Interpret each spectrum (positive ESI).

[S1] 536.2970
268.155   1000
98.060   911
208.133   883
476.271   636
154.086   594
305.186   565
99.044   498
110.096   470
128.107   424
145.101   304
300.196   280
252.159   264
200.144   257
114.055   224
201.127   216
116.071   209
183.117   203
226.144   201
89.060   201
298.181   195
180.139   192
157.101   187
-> Fragments with one fitting formula: 157.101 C12H13+, 154.086 C8H12NO2+, 145.101 C11H13+, 128.107 C7H14NO+, 116.071 C5H10NO2+, 114.055 C5H8NO2+, 110.096 C7H12N+, 99.044 C5H7O2+, 98.060 C5H8NO+, 89.060 C4H9O2+. Commonly read as 89.060 (polyethylene glycol unit), though other structures fit. Ranked ion formulas (unconfirmed): C27H42N3O8+ (score 0.41, explains 94%). It comes off at 371 s.

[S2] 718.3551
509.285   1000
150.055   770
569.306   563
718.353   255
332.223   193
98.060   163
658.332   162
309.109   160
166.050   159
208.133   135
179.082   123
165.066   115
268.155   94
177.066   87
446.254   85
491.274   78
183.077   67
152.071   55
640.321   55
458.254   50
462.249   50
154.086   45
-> Mass differences fit C2H4O2 to 658.332. Fragments with one fitting formula: 152.071 C8H10NO2+, 98.060 C5H8NO+. Ranked ion formulas (unconfirmed): C36H52N3O12+ (score 0.10, explains 100%). It comes off at 371 s.

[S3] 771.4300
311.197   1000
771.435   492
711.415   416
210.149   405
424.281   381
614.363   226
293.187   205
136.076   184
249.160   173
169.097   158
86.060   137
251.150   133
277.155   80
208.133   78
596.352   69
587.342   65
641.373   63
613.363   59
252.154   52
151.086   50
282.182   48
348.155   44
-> Fragments with one fitting formula: 169.097 C8H13N2O2+, 136.076 C8H10NO+, 86.060 C4H8NO+. Commonly read as 136.076 (tyrosine immonium), though other structures fit. It comes off at 372 s.

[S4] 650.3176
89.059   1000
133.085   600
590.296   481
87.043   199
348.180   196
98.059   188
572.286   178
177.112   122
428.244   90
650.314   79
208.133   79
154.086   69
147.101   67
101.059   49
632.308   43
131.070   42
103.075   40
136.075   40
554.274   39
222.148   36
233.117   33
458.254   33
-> C33H48NO12+; most likely C33H47NO12 as [M+H]+. No structure assigned. Class: Fluorenes. It comes off at 372 s.
Chance of each structure for C33H47NO12 [M+H]+: 0.50 O=C(O)COCCOCCOCCOCCOCCOCCOCCOCCNC(=O)OCC1c2ccccc2-c2ccccc21; 0.04 O=C(CO)OCCOCCOCCOCCOCCOCCOCCOCCNC(=O)OCC1c2ccccc2-c2ccccc21; 0.46 none of these
Peaks: 87.043: C4H7O2+; 89.059: C4H9O2+; 98.059: C5H8NO+; 101.059: C5H9O2+; 103.075: C5H11O2+; 131.070: C6H11O3+; 136.075: C8H10NO+; 147.101: C7H15O3+; 154.086: C8H12NO2+; 177.112: C8H17O4+; 208.133: C12H18NO2+; 348.180: C19H26NO5+; 428.244: C25H34NO5+; 572.286: C31H42NO9+ (loss of C2H6O3); 590.296: C31H44NO10+ (loss of C2H4O2); 632.308: C33H46NO11+ (loss of H2O); 650.314: C33H48NO12+ precursor

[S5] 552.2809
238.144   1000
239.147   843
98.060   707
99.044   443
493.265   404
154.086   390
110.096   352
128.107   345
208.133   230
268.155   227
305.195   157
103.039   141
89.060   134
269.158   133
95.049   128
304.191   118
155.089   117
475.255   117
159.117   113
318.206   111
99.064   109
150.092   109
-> C28H42NO10+; most likely C28H41NO10 as [M+H]+. No structure assigned. It comes off at 373 s.
Peaks: 89.060: C4H9O2+; 95.049: C6H7O+; 98.060: C5H8NO+; 99.044: C5H7O2+; 103.039: C4H7O3+; 110.096: C7H12N+; 128.107: C7H14NO+; 150.092: C9H12NO+; 154.086: C8H12NO2+; 159.117: C12H15+; 208.133: C12H18NO2+; 238.144: C13H20NO3+; 268.155: C14H22NO4+; 304.191: C18H26NO3+; 318.206: C19H28NO3+; 475.255: C23H39O10+ (loss of C5H3N)

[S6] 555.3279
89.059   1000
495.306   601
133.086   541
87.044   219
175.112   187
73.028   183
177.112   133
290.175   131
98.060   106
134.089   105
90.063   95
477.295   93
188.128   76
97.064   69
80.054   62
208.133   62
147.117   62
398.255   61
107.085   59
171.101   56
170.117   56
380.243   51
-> Tentative composition C28H47N2O9+. This ion alone may not settle the call. It comes off at 373 s.
Peaks: 73.028: C3H5O2+; 87.044: C4H7O2+; 89.059: C4H9O2+; 97.064: C6H9O+; 98.060: C5H8NO+; 107.085: C8H11+; 147.117: C11H15+; 170.117: C9H16NO2+; 171.101: C9H15O3+; 175.112: C12H15O+; 177.112: C8H17O4+; 188.128: C9H18NO3+; 208.133: C12H18NO2+; 290.175: C17H24NO3+; 380.243: C21H34NO5+; 398.255: C21H36NO6+; 477.295: C26H41N2O6+ (loss of C2H6O3); 495.306: C26H43N2O7+ (loss of C2H4O2)

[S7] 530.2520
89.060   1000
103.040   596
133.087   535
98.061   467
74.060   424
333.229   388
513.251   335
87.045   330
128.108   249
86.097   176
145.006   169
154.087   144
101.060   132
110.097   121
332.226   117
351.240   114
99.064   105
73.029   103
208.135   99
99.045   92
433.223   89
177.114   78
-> Fragments with one fitting formula: 110.097 C7H12N+, 103.040 C4H7O3+, 101.060 C5H9O2+, 99.045 C5H7O2+, 98.061 C5H8NO+, 89.060 C4H9O2+, 87.045 C4H7O2+, 86.097 C5H12N+, 74.060 C3H8NO+, 73.029 C3H5O2+. Commonly read as 89.060 (polyethylene glycol unit), 86.097 (leucine or isoleucine immonium), though other structures fit. It comes off at 374 s.

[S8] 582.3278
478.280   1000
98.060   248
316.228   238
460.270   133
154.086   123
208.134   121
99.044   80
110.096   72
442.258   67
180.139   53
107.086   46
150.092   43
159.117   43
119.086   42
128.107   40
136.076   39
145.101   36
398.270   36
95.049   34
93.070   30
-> Tentative composition C30H48NO10+. It comes off at 374 s.
Peaks: 98.060: C5H8NO+; 99.044: C5H7O2+; 107.086: C8H11+; 110.096: C7H12N+; 119.086: C9H11+; 150.092: C9H12NO+; 154.086: C8H12NO2+; 159.117: C12H15+; 180.139: C11H18NO+; 208.134: C12H18NO2+; 316.228: C20H30NO2+; 460.270: C26H38NO6+; 478.280: C26H40NO7+

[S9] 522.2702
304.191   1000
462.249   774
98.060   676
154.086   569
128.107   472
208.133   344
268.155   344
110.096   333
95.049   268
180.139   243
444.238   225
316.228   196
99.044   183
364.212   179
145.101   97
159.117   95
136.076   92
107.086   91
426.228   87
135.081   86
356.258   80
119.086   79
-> C27H40NO9+; most likely C27H39NO9 as [M+H]+. No structure assigned. It comes off at 374 s.
Peaks: 95.049: C6H7O+; 98.060: C5H8NO+; 99.044: C5H7O2+; 107.086: C8H11+; 110.096: C7H12N+; 119.086: C9H11+; 128.107: C7H14NO+; 135.081: C9H11O+; 136.076: C8H10NO+; 145.101: C11H13+; 154.086: C8H12NO2+; 159.117: C12H15+; 180.139: C11H18NO+; 208.133: C12H18NO2+; 268.155: C14H22NO4+; 304.191: C18H26NO3+; 316.228: C20H30NO2+; 356.258: C23H34NO2+; 364.212: C20H30NO5+; 426.228: C25H32NO5+ (loss of C2H8O4); 444.238: C25H34NO6+ (loss of C2H6O3); 462.249: C25H36NO7+ (loss of C2H4O2)

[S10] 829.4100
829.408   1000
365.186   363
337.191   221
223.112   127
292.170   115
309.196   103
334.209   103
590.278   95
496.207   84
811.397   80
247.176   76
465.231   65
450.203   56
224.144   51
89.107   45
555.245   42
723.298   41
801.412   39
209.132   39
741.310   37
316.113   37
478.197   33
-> Mass differences fit H2O to 811.397, CO to 801.412. Fragments with one fitting formula: 89.107 C4H13N2+. It comes off at 375 s.

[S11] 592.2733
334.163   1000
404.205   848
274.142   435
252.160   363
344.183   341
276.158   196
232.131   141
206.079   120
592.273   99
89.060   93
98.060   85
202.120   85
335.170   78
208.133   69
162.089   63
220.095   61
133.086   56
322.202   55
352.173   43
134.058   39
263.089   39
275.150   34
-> Tentative composition C28H43NNaO11+. This ion alone may not settle the call. It comes off at 376 s.
Peaks: 89.060: C4H9O2+; 98.060: C5H8NO+; 162.089: C8H13NNaO+; 202.120: C11H17NNaO+; 206.079: C9H13NNaO3+; 208.133: C12H18NO2+; 220.095: C10H15NNaO3+; 232.131: C12H19NNaO2+; 252.160: C14H22NO3+; 274.142: C14H21NNaO3+; 276.158: C14H23NNaO3+; 322.202: C18H28NO4+; 334.163: C16H25NNaO5+; 335.170: C15H27O8+; 344.183: C18H27NNaO4+; 352.173: C16H27NNaO6+; 404.205: C20H31NNaO6+; 592.273: C28H43NNaO11+ precursor

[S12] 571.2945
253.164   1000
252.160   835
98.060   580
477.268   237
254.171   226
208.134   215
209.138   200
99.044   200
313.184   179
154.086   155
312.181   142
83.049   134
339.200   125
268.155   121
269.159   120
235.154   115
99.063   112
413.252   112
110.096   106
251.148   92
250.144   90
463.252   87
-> Tentative composition C28H44NO11+. The selected precursor is its M+1 isotope peak. It comes off at 377 s.

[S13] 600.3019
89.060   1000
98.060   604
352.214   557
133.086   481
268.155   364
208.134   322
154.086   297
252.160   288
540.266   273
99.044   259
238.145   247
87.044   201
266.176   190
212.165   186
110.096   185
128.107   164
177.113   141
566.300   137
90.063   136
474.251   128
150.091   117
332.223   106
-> Tentative composition C29H46NO12+. It comes off at 377 s.
Peaks: 87.044: C4H7O2+; 89.060: C4H9O2+; 98.060: C5H8NO+; 99.044: C5H7O2+; 110.096: C7H12N+; 128.107: C7H14NO+; 150.091: C9H12NO+; 154.086: C8H12NO2+; 177.113: C8H17O4+; 208.134: C12H18NO2+; 212.165: C12H22NO2+; 238.145: C13H20NO3+; 252.160: C14H22NO3+; 266.176: C15H24NO3+; 268.155: C14H22NO4+; 332.223: C20H30NO3+; 352.214: C19H30NO5+

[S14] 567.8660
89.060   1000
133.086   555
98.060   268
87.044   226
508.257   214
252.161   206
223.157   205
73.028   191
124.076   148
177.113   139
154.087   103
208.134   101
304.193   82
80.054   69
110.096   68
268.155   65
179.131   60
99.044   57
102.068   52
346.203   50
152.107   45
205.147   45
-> Fragments with one fitting formula: 154.087 C8H12NO2+, 124.076 C7H10NO+, 110.096 C7H12N+, 99.044 C5H7O2+, 98.060 C5H8NO+, 89.060 C4H9O2+, 87.044 C4H7O2+, 73.028 C3H5O2+. Commonly read as 89.060 (polyethylene glycol unit), though other structures fit. It comes off at 377 s.

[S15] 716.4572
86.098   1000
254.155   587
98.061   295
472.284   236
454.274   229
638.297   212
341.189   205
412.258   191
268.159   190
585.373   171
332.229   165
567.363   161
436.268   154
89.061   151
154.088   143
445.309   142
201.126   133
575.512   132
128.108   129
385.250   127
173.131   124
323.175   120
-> No confident match or formula. It comes off at 378 s.

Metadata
Organism or sample type: Burkholderia
MS platform: Orbitrap ID-X
Method: Orbitrap ID-X LC-MS/MS
Extract: XAD resin
Study: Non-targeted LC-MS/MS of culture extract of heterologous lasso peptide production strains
Tags: Lasso Peptides, Heterologous Production, Natural Products
